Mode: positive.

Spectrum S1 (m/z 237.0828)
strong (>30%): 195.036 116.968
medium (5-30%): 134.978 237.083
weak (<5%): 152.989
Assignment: Reads as calcium adduct ion (CaC8H21O3S+). tR 18.5 min.

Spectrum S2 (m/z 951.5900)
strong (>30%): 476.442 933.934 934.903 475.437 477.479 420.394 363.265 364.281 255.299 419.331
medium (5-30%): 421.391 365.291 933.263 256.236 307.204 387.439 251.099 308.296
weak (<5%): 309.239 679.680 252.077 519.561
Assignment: Ion formula probably C56H87O8P2+. The selected precursor is its M+2 isotope peak. tR 18.8 min.

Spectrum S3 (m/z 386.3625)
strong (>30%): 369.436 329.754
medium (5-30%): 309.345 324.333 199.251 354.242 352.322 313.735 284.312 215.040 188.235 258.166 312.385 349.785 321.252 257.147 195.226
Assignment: Ion formula probably C23H48NO3+. Much of the strong signal is not assigned to this ion. tR 19.3 min.

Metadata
Source: Homo sapiens
Instrument: LTQ Orbitrap Velos
Treatment: mock infection
Time: 12 h
Material: primary human airway epithelial cells
Method: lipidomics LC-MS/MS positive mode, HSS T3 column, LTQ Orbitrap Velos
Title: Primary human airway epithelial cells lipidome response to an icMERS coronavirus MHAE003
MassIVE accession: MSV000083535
